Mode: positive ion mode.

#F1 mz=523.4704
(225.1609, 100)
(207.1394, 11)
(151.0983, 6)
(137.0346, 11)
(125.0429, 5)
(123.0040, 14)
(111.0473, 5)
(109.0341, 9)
The ion is C33H63O4+. A better scan would help confirm this. Retention 1654 s.

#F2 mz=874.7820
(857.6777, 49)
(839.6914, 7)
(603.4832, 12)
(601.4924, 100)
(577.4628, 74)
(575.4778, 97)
Best ion formula, uncertain: C55H104NO6+. A better scan would help confirm this. Some main peaks are unassigned, so the spectrum may be mixed. Retention 1658 s.

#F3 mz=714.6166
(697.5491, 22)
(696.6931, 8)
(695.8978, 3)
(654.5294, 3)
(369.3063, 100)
Best ion formula, uncertain: C49H80NO2+. A better scan would help confirm this. Retention 1666 s.

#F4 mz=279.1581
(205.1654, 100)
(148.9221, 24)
The ion is C16H23O4+. A better scan would help confirm this. Some main peaks are unassigned, so the spectrum may be mixed. Retention 1671 s.

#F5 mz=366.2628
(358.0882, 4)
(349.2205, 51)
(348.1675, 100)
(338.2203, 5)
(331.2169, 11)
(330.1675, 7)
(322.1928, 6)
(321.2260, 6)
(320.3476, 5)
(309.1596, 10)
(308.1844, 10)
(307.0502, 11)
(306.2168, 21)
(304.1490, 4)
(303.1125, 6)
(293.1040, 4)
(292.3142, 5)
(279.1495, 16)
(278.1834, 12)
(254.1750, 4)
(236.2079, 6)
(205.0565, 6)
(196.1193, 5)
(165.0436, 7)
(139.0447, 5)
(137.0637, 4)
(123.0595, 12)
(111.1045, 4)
Best ion formula, uncertain: C21H36NO4+. Some main peaks are unassigned, so the spectrum may be mixed. Retention 1676 s.

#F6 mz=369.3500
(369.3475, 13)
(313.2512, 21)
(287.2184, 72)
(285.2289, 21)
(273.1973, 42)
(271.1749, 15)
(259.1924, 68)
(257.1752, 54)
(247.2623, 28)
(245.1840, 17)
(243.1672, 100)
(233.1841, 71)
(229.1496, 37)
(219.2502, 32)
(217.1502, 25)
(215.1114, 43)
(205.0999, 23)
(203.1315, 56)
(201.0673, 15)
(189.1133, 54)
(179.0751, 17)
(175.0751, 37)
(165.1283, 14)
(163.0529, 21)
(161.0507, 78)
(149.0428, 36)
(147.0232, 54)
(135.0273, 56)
The ion is C27H45+. A better scan would help confirm this. Some main peaks are unassigned, so the spectrum may be mixed. Retention 1679 s.

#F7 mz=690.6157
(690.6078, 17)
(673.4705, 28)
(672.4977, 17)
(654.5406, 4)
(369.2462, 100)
Best ion formula, uncertain: C47H80NO2+. A better scan would help confirm this. Retention 1679 s.

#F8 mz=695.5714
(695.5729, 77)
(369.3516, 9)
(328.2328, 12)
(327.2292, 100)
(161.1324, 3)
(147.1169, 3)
Likely the lipid CE 20:4 (C47H76O2, [M+Na]+). Confidence 0.80. Retention 1679 s.
Assigned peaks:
695.5729 = C47H76NaO2+ (precursor)
369.3516 = C27H45+
327.2292 = C20H32NaO2+

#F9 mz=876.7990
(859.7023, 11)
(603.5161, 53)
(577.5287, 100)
Best ion formula, uncertain: C55H106NO6+. A better scan would help confirm this. Retention 1683 s.

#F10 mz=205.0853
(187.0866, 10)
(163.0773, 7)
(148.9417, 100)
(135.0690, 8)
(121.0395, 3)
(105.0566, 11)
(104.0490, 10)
Best ion formula, uncertain: C12H13O3+. A better scan would help confirm this. Some main peaks are unassigned, so the spectrum may be mixed. Retention 1696 s.

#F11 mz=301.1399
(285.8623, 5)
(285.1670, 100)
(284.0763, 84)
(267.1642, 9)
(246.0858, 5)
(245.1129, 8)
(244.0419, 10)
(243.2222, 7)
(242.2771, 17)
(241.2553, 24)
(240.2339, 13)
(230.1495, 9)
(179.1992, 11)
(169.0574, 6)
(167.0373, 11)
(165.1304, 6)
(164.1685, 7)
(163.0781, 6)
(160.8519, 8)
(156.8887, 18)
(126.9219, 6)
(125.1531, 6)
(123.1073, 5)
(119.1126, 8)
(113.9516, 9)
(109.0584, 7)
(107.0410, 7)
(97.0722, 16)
The ion is C16H22NaO4+. Another ion of the same compound would help confirm this. Retention 1699 s.

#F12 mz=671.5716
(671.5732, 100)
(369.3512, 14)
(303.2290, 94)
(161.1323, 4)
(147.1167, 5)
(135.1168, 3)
Tentatively the lipid CE 18:2 (C45H76O2, [M+Na]+). Confidence 0.58. Retention 1701 s.
Assigned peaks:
671.5732 = C45H76NaO2+ (precursor)
369.3512 = C27H45+
303.2290 = C18H32NaO2+
161.1323 = C12H17+
147.1167 = C11H15+

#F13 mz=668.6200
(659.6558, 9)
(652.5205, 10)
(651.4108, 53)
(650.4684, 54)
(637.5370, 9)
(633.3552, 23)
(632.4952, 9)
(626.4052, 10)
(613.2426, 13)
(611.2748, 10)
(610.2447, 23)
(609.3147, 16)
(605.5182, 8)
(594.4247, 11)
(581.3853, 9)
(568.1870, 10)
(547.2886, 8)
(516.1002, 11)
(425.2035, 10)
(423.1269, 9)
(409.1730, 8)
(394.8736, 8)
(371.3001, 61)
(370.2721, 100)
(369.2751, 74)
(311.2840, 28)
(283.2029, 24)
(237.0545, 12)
Best ion formula, uncertain: C41H82NO5+. A better scan would help confirm this. Retention 1704 s.

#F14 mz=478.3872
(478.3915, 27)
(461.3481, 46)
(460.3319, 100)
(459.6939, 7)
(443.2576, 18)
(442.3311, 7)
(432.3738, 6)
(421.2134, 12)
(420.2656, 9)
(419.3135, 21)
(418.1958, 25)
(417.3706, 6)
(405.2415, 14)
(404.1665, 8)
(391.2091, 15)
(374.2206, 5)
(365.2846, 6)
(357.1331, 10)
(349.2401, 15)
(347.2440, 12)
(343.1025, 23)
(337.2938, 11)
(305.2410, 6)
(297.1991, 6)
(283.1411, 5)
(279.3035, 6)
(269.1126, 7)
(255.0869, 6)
Best ion formula, uncertain: C29H52NO4+. A better scan would help confirm this. Some main peaks are unassigned, so the spectrum may be mixed. Retention 1708 s.

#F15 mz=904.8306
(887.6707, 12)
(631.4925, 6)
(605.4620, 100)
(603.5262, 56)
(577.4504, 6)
Best ion formula, uncertain: C57H110NO6+. Some main peaks are unassigned, so the spectrum may be mixed. Retention 1714 s.

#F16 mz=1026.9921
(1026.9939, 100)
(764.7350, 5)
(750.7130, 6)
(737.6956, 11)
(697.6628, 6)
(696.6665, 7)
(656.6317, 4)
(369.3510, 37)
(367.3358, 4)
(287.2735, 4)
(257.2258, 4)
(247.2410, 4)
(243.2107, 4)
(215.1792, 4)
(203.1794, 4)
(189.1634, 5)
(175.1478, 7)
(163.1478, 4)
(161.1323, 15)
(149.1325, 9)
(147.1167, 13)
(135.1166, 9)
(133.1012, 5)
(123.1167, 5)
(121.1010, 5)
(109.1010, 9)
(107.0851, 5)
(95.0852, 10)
Fragments with one fitting formula: 163.1478 C12H19+, 161.1323 C12H17+, 149.1325 C11H17+, 147.1167 C11H15+, 135.1166 C10H15+, 133.1012 C10H13+, 123.1167 C9H15+, 121.1010 C9H13+, 109.1010 C8H13+, 107.0851 C8H11+, 95.0852 C7H11+. No confident formula. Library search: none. Retention 1735 s.

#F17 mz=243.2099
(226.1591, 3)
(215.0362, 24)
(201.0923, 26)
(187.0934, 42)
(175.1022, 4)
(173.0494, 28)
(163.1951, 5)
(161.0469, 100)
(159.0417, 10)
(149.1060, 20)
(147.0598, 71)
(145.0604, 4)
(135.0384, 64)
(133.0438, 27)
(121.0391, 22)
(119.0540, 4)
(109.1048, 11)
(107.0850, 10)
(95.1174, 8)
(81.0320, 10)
The ion is C18H27+. A better scan would help confirm this. Some main peaks are unassigned, so the spectrum may be mixed. Retention 1738 s.

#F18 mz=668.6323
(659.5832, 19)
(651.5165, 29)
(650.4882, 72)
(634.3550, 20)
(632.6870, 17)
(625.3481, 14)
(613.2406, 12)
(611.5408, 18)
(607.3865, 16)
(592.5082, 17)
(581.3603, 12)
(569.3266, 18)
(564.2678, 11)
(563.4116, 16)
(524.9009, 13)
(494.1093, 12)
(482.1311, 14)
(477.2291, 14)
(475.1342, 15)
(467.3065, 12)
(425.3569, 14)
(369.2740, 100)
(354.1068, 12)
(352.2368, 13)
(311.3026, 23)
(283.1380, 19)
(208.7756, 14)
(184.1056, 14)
The ion is C45H82NO2+. A better scan would help confirm this. Retention 1740 s.

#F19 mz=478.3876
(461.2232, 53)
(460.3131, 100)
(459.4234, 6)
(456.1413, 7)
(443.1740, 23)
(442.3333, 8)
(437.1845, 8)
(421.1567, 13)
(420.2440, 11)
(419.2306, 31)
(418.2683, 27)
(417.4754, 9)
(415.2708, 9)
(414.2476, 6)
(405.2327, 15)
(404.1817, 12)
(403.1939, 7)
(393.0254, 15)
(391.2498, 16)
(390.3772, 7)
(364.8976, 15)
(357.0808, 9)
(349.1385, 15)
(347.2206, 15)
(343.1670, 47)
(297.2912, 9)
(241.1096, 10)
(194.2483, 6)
Best ion formula, uncertain: C29H52NO4+. A better scan would help confirm this. Some main peaks are unassigned, so the spectrum may be mixed. Retention 1751 s.

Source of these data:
MS platform: LTQ Velos ETD
Sample: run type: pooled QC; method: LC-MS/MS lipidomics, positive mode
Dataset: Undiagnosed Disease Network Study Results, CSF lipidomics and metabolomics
